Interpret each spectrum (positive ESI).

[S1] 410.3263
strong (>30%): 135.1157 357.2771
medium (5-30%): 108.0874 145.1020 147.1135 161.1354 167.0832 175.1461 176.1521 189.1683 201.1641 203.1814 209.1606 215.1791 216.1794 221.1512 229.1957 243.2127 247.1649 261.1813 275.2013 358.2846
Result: Ion formula C24H44NO4+; adduct and structure open. It comes off at 8.5 min.

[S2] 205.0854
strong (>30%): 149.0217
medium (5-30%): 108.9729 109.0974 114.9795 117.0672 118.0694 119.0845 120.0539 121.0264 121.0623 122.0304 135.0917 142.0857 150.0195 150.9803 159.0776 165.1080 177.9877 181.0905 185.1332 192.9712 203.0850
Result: Tentative composition C12H13O3+. Much of the strong signal is not assigned to this ion. It comes off at 9.9 min.

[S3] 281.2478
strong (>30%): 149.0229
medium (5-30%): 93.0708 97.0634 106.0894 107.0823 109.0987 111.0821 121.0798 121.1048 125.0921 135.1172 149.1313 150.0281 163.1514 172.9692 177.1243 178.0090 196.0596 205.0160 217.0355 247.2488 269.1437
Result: Tentative composition C18H33O2+. Much of the strong signal is not assigned to this ion. It comes off at 10.5 min.

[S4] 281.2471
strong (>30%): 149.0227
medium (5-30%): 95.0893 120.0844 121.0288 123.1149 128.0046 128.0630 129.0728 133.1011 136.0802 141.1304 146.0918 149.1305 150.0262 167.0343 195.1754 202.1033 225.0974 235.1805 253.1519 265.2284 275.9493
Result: Tentative composition C18H33O2+. Much of the strong signal is not assigned to this ion. It comes off at 10.6 min.

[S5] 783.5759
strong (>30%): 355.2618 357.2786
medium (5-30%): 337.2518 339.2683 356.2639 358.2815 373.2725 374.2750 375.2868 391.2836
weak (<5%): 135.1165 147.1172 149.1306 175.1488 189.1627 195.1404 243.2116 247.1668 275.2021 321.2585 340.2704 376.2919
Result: Tentatively CC(CCC(=O)O)C1CCC2C3C(O)CC4CC(OC(=O)CCC(C)C5CCC6C7C(O)CC8CC(O)CCC8(C)C7CC(O)C56C)CCC4(C)C3CCC12C or a related isomer (C48H78O8, [M+H]+). It comes off at 7.7 min.
Chance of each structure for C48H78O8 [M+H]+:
- CC(CCC(=O)O)C1CCC2C3C(O)CC4CC(OC(=O)CCC(C)C5CCC6C7C(O)CC8CC(O)CCC8(C)C7CC(O)C56C)CCC4(C)C3CCC12C, p=0.26
- CC(CCC(=O)OC1CCC2(C)C(C1)CC(O)C1C2CC(O)C2(C)C(C(C)CCC(=O)O)CCC12)C1CCC2C3CCC4CC(O)CCC4(C)C3CC(O)C12C, p=0.10
- CC(CCC(=O)OC1CCC2(C)C(C1)CC(O)C1C2CC(O)C2(C)C(C(C)CCC(=O)O)CCC12)C1CCC2C3C(O)CC4CC(O)CCC4(C)C3CCC12C, p=0.07
- other, p=0.57

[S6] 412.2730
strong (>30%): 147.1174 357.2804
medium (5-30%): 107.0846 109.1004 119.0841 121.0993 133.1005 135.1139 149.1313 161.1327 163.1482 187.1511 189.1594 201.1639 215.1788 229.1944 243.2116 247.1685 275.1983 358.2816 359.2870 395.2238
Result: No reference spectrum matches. No confident formula. Fragments with one fitting formula: 163.1482 C12H19+, 161.1327 C12H17+, 149.1313 C11H17+, 147.1174 C11H15+, 133.1005 C10H13+, 109.1004 C8H13+, 107.0846 C8H11+. It comes off at 8.4 min.

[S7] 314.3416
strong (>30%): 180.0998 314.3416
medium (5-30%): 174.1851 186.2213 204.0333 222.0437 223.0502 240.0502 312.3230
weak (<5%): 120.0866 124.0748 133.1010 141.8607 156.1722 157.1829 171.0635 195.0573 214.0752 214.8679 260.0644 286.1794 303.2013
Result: Tentative composition C20H44NO+. It comes off at 7.4 min.

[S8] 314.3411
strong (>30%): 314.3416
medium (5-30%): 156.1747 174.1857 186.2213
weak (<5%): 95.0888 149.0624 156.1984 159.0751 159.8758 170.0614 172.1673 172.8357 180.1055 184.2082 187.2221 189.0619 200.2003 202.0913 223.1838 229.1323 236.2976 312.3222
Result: Likely formula C20H43NO ([M+H]+, ion C20H44NO+). It comes off at 7.4 min.

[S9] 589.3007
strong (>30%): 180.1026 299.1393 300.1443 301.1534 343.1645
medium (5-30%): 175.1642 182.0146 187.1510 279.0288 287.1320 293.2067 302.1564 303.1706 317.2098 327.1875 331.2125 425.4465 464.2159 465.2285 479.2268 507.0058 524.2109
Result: Tentative composition C33H41N4O6+. Class: Tetrapyrroles and derivatives. It comes off at 9.5 min.
Chance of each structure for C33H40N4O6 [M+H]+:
- C=CC1=C(C)C(CC2=NC(=Cc3[nH]c(CC4NC(=O)C(C)=C4CC)c(C)c3CCC(=O)O)C(CCC(=O)O)=C2C)NC1=O, p=0.15
- other, p=0.85

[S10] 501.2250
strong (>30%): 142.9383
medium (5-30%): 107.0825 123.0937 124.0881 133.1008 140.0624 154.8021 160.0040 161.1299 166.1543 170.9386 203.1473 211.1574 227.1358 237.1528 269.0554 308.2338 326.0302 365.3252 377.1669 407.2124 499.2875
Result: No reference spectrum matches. No confident formula. Fragments with one fitting formula: 133.1008 C10H13+. It comes off at 8.1 min.

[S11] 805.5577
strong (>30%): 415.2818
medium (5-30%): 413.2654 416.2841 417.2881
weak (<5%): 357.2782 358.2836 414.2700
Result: Tentative composition C48H78NaO8+. Class: Steroids and steroid derivatives. It comes off at 7.7 min.
Chance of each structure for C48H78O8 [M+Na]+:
- CC(CCC(=O)OC1CCC2(C)C(C1)CC(O)C1C2CC(O)C2(C)C(C(C)CCC(=O)O)CCC12)C1CCC2C3CCC4CC(O)CCC4(C)C3CC(O)C12C, p=0.13
- CC(CCC(=O)OC1CCC2(C)C(C1)CC(O)C1C2CC(O)C2(C)C(C(C)CCC(=O)O)CCC12)C1CCC2C3C(O)CC4CC(O)CCC4(C)C3CCC12C, p=0.11
- other, p=0.76

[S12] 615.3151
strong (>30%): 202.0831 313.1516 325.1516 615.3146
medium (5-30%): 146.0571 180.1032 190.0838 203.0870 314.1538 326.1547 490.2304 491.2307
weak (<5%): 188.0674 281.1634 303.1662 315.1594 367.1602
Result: [M+Na]+ of C33H44N4O6, probably Urobilinogen, CCC1=C(C)C(Cc2[nH]c(Cc3[nH]c(CC4NC(=O)C(C)=C4CC)c(C)c3CCC(=O)O)c(CCC(=O)O)c2C)NC1=O. Class: Tetrapyrroles and derivatives. It comes off at 7.4 min.
Chance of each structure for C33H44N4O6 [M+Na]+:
- Urobilinogen, CCC1=C(C)C(Cc2[nH]c(Cc3[nH]c(CC4NC(=O)C(C)=C4CC)c(C)c3CCC(=O)O)c(CCC(=O)O)c2C)NC1=O, p=0.71
- CCC1=C(C)C(Cc2[nH]c(Cc3[nH]c(CC4NC(=O)C(CC)=C4C)c(C)c3CCC(=O)O)c(CCC(=O)O)c2C)NC1=O, p=0.08
- other, p=0.21

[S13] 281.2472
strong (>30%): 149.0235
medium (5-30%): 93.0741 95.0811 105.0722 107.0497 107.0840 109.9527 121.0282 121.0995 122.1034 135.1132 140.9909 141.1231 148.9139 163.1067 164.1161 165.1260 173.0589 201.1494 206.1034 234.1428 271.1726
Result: Tentative composition C18H33O2+. Much of the strong signal is not assigned to this ion. It comes off at 10.6 min.

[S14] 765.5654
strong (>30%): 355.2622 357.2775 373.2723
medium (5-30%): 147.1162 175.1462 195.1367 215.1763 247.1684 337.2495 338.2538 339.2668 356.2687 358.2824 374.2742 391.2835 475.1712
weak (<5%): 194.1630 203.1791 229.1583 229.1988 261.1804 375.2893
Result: Likely formula C48H76O7 ([M+H]+, ion C48H77O7+). It comes off at 7.8 min.
Chance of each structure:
- CC(CCC(=O)OC1CCC2(C)C(C1)CC(O)C1C2CCC2(C)C(C(C)CCC(=O)O)CCC12)C1CCC2C3C(=O)CC4CC(O)CCC4(C)C3CCC12C as [M+H]+, p=0.26
- CC(CCC(=O)O)C1CCC2C3C(O)CC4CC(OC(=O)CCC(C)C5CCC6C7C(O)CC8CC(O)CCC8(C)C7CC(O)C56C)CCC4(C)C3CCC12C as [M+H-H2O]+, p=0.09
- CC(CCC(=O)OC1CCC2(C)C(CCC3C2CC(O)C2(C)C(C(C)CCC(=O)O)CCC32)C1)C1CCC2C3CCC4CC(O)CCC4(C)C3CC(=O)C12C as [M+H]+, p=0.04
- CC(CCC(=O)O)C1CCC2C3C(O)CC4CC(OC(=O)CCC(C)C5CCC6C7CCC8CC(O)CCC8(C)C7CC(=O)C56C)CCC4(C)C3CCC12C as [M+H]+ (in silico), p=0.03
- other, p=0.58

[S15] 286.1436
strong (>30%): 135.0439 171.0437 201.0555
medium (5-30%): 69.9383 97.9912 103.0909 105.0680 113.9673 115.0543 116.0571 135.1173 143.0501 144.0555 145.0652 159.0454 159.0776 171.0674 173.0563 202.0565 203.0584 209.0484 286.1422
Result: Ion formula C17H20NO3+; adduct and structure open. It comes off at 7.6 min.

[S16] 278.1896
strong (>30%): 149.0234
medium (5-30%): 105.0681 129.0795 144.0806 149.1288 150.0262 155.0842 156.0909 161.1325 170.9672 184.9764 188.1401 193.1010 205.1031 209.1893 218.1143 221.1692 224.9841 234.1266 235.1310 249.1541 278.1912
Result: Tentative composition C20H24N+. A better scan would help confirm this. Much of the strong signal is not assigned to this ion. It comes off at 10.8 min.

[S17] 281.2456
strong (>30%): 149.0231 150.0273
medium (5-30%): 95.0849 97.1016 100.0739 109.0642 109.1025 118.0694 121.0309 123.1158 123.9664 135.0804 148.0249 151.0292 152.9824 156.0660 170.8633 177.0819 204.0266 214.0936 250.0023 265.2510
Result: Tentative composition C18H33O2+. A better scan would help confirm this. Much of the strong signal is not assigned to this ion. It comes off at 10.9 min.

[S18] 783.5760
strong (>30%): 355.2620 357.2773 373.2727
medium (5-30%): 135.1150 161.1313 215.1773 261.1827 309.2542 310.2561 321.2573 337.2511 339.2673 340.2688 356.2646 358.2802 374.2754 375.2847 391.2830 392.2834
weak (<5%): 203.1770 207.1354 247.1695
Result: Tentatively CC(CCC(=O)O)C1CCC2C3C(O)CC4CC(OC(=O)CCC(C)C5CCC6C7C(O)CC8CC(O)CCC8(C)C7CC(O)C56C)CCC4(C)C3CCC12C or a related isomer (C48H78O8, [M+H]+). It comes off at 7.8 min.
Chance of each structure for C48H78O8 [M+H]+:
- CC(CCC(=O)O)C1CCC2C3C(O)CC4CC(OC(=O)CCC(C)C5CCC6C7C(O)CC8CC(O)CCC8(C)C7CC(O)C56C)CCC4(C)C3CCC12C, p=0.25
- CC(CCC(=O)OC1CCC2(C)C(C1)CC(O)C1C2CC(O)C2(C)C(C(C)CCC(=O)O)CCC12)C1CCC2C3CCC4CC(O)CCC4(C)C3CC(O)C12C, p=0.10
- CC(CCC(=O)OC1CCC2(C)C(C1)CC(O)C1C2CC(O)C2(C)C(C(C)CCC(=O)O)CCC12)C1CCC2C3C(O)CC4CC(O)CCC4(C)C3CCC12C, p=0.07
- other, p=0.58

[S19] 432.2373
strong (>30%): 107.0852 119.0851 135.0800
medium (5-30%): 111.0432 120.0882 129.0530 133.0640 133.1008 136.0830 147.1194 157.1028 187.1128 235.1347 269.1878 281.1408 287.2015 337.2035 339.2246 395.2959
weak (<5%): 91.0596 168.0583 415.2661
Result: Likely Dimethyldibenzylidene sorbitol, Cc1ccc(C2OC3COC(c4ccc(C)c(C)c4)OC3C(C(O)CO)O2)cc1C or a close isomer (C24H30O6, [M+NH4]+). It comes off at 8.0 min.
Chance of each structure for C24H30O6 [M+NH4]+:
- Cc1ccc(C2OCC(C(O)C(O)C3COC(c4ccc(C)c(C)c4)O3)O2)cc1C, p=0.10
- Dimethyldibenzylidene sorbitol, Cc1ccc(C2OC3COC(c4ccc(C)c(C)c4)OC3C(C(O)CO)O2)cc1C, p=0.09
- Cc1cc(C)cc(C2OC3COC(c4cc(C)cc(C)c4)OC3C(C(O)CO)O2)c1, p=0.08
- CCc1ccc(C2OC3COC(c4ccc(CC)cc4)OC3C(C(O)CO)O2)cc1, p=0.04
- other, p=0.69

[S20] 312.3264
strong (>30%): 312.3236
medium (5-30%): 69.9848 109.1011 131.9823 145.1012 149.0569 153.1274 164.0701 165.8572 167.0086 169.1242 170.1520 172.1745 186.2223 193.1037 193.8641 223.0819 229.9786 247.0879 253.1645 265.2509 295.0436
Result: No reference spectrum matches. No confident formula. Fragments with one fitting formula: 109.1011 C8H13+. It comes off at 7.6 min.

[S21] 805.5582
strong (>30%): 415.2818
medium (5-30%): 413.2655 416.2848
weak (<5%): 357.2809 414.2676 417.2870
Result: Tentative composition C48H78NaO8+. Class: Steroids and steroid derivatives. It comes off at 7.7 min.
Chance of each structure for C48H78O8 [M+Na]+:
- CC(CCC(=O)OC1CCC2(C)C(C1)CC(O)C1C2CC(O)C2(C)C(C(C)CCC(=O)O)CCC12)C1CCC2C3CCC4CC(O)CCC4(C)C3CC(O)C12C, p=0.13
- CC(CCC(=O)OC1CCC2(C)C(C1)CC(O)C1C2CC(O)C2(C)C(C(C)CCC(=O)O)CCC12)C1CCC2C3C(O)CC4CC(O)CCC4(C)C3CCC12C, p=0.11
- other, p=0.76

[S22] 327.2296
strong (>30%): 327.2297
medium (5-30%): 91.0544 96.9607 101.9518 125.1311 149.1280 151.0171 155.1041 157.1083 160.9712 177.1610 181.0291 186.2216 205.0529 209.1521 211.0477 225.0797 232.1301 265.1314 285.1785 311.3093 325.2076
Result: Tentative composition C20H32NaO2+. A better scan would help confirm this. It comes off at 10.5 min.

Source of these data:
The study covers: Homo sapiens, Rattus norvegicus
Mass spectrometer: maXis
Preparation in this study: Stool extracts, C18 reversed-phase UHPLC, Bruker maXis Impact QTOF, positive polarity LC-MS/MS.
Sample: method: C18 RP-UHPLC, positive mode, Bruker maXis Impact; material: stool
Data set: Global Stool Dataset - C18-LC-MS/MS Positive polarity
